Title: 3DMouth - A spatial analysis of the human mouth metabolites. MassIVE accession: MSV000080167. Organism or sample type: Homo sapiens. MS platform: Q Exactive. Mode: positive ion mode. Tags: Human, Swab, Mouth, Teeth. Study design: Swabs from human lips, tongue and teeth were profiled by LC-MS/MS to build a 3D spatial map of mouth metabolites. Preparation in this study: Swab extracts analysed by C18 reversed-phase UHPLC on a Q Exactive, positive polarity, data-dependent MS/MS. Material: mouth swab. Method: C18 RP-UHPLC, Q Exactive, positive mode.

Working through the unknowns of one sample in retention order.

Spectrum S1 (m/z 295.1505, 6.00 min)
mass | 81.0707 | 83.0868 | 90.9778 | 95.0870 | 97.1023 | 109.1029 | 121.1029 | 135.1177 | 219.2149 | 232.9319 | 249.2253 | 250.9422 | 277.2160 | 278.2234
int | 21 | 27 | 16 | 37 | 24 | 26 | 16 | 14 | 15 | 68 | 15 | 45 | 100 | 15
By mass alone: 135.1177 C10H15+, 121.1029 C9H13+, 109.1029 C8H13+, 97.1023 C7H13+, 95.0870 C7H11+, 83.0868 C6H11+, 81.0707 C6H9+.

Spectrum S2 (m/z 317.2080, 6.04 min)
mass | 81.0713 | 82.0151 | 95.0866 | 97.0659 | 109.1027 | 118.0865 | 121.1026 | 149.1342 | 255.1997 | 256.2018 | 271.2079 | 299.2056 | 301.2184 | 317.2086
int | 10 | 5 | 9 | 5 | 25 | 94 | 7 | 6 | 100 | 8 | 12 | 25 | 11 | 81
Best ion formula, uncertain: C18H30NaO3+. Another ion of the same compound would help confirm this. Some main peaks are unassigned, so the spectrum may be mixed.

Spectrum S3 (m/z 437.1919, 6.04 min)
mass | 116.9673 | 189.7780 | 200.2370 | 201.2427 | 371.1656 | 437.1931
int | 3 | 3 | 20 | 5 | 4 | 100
Best ion formula, uncertain: C24H30NaO6+. This scan alone may not settle the call.

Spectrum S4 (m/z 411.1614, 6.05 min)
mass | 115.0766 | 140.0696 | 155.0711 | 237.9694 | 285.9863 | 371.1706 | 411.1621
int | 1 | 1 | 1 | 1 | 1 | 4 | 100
Tentatively 1,4,7,14,17-pentaoxacyclotricosane-8,13,18,23-tetrone, O=C1CCCCC(=O)OCCOC(=O)CCCCC(=O)OCCOCCO1 (C18H28O9, [M+Na]+). Class: Carboxylic acids and derivatives. Another ion of the same compound would help confirm this.
Annotated peaks: 115.0766 C6H11O2+; 155.0711 C8H11O3+; 411.1621 precursor

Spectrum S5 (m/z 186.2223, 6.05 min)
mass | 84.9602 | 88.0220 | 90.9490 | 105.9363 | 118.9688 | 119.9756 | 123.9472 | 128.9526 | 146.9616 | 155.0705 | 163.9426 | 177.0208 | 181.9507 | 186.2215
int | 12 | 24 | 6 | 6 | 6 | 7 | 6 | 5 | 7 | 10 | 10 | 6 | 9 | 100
Best ion formula, uncertain: C12H28N+. This spectrum alone may not be enough to confirm it.

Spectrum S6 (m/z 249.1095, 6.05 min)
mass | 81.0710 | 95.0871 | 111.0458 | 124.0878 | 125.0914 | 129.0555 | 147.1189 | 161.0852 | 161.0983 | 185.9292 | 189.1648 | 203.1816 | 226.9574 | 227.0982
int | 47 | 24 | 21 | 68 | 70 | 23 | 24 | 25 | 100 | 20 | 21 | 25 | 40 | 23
By mass alone: 111.0458 C6H7O2+, 95.0871 C7H11+, 81.0710 C6H9+.

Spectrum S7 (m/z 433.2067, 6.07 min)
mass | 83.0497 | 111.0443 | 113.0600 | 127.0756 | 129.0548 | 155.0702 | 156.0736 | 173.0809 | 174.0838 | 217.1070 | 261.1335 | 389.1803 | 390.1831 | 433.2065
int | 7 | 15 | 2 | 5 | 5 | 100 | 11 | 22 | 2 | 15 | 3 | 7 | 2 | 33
Tentatively 1,4,7,14,17,20-hexaoxacyclohexacosane-8,13,21,26-tetrone, O=C1CCCCC(=O)OCCOCCOC(=O)CCCCC(=O)OCCOCCO1 (C20H32O10, [M+H]+). Class: Carboxylic acids and derivatives.
Candidates for C20H32O10 [M+H]+, with the chance of each: 1,4,7,14,17,20-hexaoxacyclohexacosane-8,13,21,26-tetrone, O=C1CCCCC(=O)OCCOCCOC(=O)CCCCC(=O)OCCOCCO1, p=0.67; none of these, p=0.33
Annotated peaks: 83.0497 C5H7O+; 111.0443 C6H7O2+; 127.0756 C7H11O2+; 129.0548 C6H9O3+; 155.0702 C8H11O3+; 173.0809 C8H13O4+; 217.1070 C10H17O5+; 389.1803 C18H29O9+ (loss of C2H4O); 433.2065 precursor

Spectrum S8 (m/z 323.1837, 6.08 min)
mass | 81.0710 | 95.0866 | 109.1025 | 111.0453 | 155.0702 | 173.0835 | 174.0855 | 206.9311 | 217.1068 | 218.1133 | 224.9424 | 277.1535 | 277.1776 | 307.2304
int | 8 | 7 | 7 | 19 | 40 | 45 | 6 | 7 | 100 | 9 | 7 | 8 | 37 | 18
Tentative formulas, best first: C13H27N2O7+ (70% of fragment height). Precursor loses CH2O2 to 277.1776. By mass alone: 111.0453 C6H7O2+, 109.1025 C8H13+, 95.0866 C7H11+, 81.0710 C6H9+.

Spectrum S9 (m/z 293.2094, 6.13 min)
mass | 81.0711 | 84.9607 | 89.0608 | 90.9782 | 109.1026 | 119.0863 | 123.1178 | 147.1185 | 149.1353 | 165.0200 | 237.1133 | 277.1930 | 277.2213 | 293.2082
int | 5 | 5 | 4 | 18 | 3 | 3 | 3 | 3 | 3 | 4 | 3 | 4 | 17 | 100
By mass alone: 123.1178 C9H15+, 109.1026 C8H13+, 89.0608 C4H9O2+, 81.0711 C6H9+. Often a marker: 89.0608 (polyethylene glycol unit); isomers are possible.

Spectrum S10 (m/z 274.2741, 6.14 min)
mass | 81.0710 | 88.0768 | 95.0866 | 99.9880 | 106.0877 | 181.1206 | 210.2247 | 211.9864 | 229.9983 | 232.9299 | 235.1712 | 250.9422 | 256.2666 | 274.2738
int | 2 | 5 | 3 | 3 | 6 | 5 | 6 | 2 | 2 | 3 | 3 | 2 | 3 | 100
Composition C16H36NO2+; not identified further.

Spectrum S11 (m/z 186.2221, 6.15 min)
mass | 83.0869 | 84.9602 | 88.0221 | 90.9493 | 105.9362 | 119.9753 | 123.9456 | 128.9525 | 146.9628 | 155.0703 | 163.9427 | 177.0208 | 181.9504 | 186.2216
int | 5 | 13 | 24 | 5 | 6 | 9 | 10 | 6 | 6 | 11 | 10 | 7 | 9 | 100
Composition C12H28N+; not identified further. Possibly formed in the source.

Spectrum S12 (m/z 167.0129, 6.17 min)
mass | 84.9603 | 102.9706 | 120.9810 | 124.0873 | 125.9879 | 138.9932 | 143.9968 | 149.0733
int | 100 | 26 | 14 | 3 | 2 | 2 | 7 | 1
Reads as inorganic or metal-containing ion.

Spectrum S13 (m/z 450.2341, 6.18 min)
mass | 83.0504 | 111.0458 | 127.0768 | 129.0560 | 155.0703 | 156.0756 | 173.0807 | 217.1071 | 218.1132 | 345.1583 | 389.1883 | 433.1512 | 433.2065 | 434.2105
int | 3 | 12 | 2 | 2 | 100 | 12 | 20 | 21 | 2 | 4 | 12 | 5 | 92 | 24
Likely 1,4,7,14,17,20-hexaoxacyclohexacosane-8,13,21,26-tetrone, O=C1CCCCC(=O)OCCOCCOC(=O)CCCCC(=O)OCCOCCO1 (C20H32O10, [M+NH4]+). Class: Carboxylic acids and derivatives.
Candidates for C20H32O10 [M+NH4]+, with the chance of each: 1,4,7,14,17,20-hexaoxacyclohexacosane-8,13,21,26-tetrone, O=C1CCCCC(=O)OCCOCCOC(=O)CCCCC(=O)OCCOCCO1, p=0.73; none of these, p=0.27
Annotated peaks: 111.0458 C6H7O2+; 155.0703 C8H11O3+; 173.0807 C8H13O4+; 217.1071 C10H17O5+; 433.2065 C20H33O10+ (loss of NH3)

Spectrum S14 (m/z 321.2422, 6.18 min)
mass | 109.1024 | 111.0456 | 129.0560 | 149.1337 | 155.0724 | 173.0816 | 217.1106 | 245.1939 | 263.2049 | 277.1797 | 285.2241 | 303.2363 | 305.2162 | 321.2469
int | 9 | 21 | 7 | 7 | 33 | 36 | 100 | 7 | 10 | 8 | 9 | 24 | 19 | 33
Composition C20H33O3+; not identified further. This scan alone may not settle the call. Some main peaks are unassigned, so the spectrum may be mixed.

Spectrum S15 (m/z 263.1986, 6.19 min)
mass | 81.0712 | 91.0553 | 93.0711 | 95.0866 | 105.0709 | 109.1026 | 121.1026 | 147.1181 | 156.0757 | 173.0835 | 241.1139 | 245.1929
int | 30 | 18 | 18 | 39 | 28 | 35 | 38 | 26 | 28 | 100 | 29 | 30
Best ion formula, uncertain: C17H27O2+. This scan alone may not settle the call.
Annotated peaks: 81.0712 C6H9+; 91.0553 C7H7+; 93.0711 C7H9+; 95.0866 C7H11+; 105.0709 C8H9+; 109.1026 C8H13+; 121.1026 C9H13+; 147.1181 C11H15+; 245.1929 C17H25O+ (loss of H2O)

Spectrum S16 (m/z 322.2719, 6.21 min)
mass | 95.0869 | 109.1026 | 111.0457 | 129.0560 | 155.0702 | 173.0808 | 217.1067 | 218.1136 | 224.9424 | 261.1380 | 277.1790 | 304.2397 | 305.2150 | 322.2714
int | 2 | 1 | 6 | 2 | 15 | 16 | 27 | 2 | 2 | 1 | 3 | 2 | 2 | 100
By mass alone: 111.0457 C6H7O2+, 109.1026 C8H13+, 95.0869 C7H11+.

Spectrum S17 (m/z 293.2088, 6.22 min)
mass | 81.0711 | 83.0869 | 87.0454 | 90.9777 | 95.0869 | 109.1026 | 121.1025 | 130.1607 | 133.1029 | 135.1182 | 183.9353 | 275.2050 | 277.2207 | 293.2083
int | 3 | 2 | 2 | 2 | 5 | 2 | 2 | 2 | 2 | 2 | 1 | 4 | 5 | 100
By mass alone: 130.1607 C8H20N+, 109.1026 C8H13+, 95.0869 C7H11+, 87.0454 C4H7O2+, 83.0869 C6H11+, 81.0711 C6H9+.

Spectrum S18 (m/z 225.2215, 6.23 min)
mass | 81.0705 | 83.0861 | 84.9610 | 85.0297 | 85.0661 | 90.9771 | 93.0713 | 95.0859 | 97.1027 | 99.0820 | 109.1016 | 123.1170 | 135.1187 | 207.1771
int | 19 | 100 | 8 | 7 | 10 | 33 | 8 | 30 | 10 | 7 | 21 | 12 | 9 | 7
Likely formula C15H28O ([M+H]+, ion C15H29O+).
Candidates for C15H28O [M+H]+, with the chance of each: Cyclopentadecanone, O=C1CCCCCCCCCCCCCC1, p=0.08; Pentadec-8-en-2-one, CCCCCCC=CCCCCCC(C)=O, p=0.03; none of these, p=0.89
Annotated peaks: 81.0705 C6H9+; 83.0861 C6H11+; 85.0661 C5H9O+; 93.0713 C7H9+; 95.0859 C7H11+; 97.1027 C7H13+; 99.0820 C6H11O+; 109.1016 C8H13+; 123.1170 C9H15+

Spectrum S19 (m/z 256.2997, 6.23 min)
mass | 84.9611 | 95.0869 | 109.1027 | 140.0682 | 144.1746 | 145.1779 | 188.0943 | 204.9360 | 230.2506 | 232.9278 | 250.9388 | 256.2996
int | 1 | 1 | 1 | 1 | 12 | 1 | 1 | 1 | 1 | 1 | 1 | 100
Composition C17H38N+; not identified further. Class: Organonitrogen compounds. This scan alone may not settle the call.
Annotated peaks: 144.1746 C9H22N+; 256.2996 precursor

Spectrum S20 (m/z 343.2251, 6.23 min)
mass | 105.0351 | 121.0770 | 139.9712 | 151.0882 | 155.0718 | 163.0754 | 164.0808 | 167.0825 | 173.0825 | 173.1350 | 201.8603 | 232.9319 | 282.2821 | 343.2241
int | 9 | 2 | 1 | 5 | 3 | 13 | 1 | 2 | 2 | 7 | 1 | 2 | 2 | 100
Likely Grindelic acid, CC1=CCC2C(C)(C)CCCC2(C)C12CCC(C)(CC(=O)O)O2 (C20H32O3, [M+Na]+). This scan alone may not settle the call.
Candidates for C20H32O3 [M+Na]+, with the chance of each: Grindelic acid, CC1=CCC2C(C)(C)CCCC2(C)C12CCC(C)(CC(=O)O)O2, p=0.74; none of these, p=0.26
Annotated peaks: 105.0351 C7H5O+; 155.0718 C8H11O3+; 163.0754 C10H11O2+; 343.2241 precursor

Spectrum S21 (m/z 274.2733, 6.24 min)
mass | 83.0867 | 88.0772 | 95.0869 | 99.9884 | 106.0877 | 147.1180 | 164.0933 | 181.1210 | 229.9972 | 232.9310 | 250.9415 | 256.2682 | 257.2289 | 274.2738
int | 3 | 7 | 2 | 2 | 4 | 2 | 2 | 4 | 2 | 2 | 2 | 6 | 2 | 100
Best ion formula, uncertain: C16H36NO2+.

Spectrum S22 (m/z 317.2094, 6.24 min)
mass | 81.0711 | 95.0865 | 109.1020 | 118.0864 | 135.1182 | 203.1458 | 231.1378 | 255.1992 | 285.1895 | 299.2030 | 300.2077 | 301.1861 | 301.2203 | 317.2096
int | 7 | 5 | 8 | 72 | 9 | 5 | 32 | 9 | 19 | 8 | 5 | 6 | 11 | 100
Best ion formula, uncertain: C18H30NaO3+. Another ion of the same compound would help confirm this.

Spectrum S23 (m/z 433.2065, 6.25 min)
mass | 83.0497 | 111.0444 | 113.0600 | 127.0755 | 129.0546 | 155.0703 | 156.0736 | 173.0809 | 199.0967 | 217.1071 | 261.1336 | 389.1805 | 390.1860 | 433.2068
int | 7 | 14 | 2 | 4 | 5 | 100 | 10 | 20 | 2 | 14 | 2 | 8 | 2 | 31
Tentatively 1,4,7,14,17,20-hexaoxacyclohexacosane-8,13,21,26-tetrone, O=C1CCCCC(=O)OCCOCCOC(=O)CCCCC(=O)OCCOCCO1 (C20H32O10, [M+H]+). Class: Carboxylic acids and derivatives.
Candidates for C20H32O10 [M+H]+, with the chance of each: 1,4,7,14,17,20-hexaoxacyclohexacosane-8,13,21,26-tetrone, O=C1CCCCC(=O)OCCOCCOC(=O)CCCCC(=O)OCCOCCO1, p=0.67; none of these, p=0.33
Annotated peaks: 83.0497 C5H7O+; 111.0444 C6H7O2+; 129.0546 C6H9O3+; 155.0703 C8H11O3+; 173.0809 C8H13O4+; 217.1071 C10H17O5+; 389.1805 C18H29O9+ (loss of C2H4O); 433.2068 precursor

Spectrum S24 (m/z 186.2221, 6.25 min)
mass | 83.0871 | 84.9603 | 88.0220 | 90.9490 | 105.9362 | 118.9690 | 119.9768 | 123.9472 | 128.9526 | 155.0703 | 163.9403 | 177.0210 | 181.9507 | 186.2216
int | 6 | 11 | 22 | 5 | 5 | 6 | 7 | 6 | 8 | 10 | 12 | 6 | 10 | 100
Best ion formula, uncertain: C12H28N+. Possibly formed in the source.

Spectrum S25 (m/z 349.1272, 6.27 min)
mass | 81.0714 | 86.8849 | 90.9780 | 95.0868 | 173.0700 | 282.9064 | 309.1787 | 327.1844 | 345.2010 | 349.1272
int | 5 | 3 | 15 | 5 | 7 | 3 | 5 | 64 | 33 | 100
By mass alone: 95.0868 C7H11+, 81.0714 C6H9+.

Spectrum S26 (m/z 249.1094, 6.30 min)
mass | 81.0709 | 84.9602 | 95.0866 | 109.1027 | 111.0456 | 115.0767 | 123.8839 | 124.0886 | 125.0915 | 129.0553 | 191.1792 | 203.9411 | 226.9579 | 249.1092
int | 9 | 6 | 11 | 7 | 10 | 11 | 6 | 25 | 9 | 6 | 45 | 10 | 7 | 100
Best ion formula, uncertain: C12H18NaO4+.

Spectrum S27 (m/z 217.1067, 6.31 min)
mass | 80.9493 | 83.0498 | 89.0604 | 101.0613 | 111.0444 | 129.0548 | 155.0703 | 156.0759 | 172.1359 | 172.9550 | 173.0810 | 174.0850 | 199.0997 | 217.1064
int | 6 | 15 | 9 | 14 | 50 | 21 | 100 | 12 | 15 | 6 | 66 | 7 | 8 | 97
Tentatively Lactone G (AA-DEG), O=C1CCCCC(=O)OCCOCCO1 (C10H16O5, [M+H]+).
Candidates for C10H16O5 [M+H]+, with the chance of each: Lactone G (AA-DEG), O=C1CCCCC(=O)OCCOCCO1, p=0.62; none of these, p=0.38
Annotated peaks: 83.0498 C5H7O+; 89.0604 C4H9O2+; 101.0613 C5H9O2+; 111.0444 C6H7O2+; 129.0548 C6H9O3+ (loss of C4H8O2); 155.0703 C8H11O3+ (loss of C2H6O2); 173.0810 C8H13O4+ (loss of C2H4O); 217.1064 precursor

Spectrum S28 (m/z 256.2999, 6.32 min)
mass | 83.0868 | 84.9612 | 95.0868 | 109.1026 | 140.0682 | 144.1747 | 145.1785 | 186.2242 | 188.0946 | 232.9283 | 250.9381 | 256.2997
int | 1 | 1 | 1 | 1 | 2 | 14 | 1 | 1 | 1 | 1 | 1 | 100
Composition C17H38N+; not identified further. This scan alone may not settle the call.
Annotated peaks: 83.0868 C6H11+; 144.1747 C9H22N+; 256.2997 precursor

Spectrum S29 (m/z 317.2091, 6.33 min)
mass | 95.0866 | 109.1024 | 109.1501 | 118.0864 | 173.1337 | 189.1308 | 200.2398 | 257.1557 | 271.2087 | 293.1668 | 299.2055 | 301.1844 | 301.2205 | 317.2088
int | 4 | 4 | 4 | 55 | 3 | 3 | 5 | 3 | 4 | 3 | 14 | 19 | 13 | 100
Composition C18H30NaO3+; not identified further. Another ion of the same compound would help confirm this.
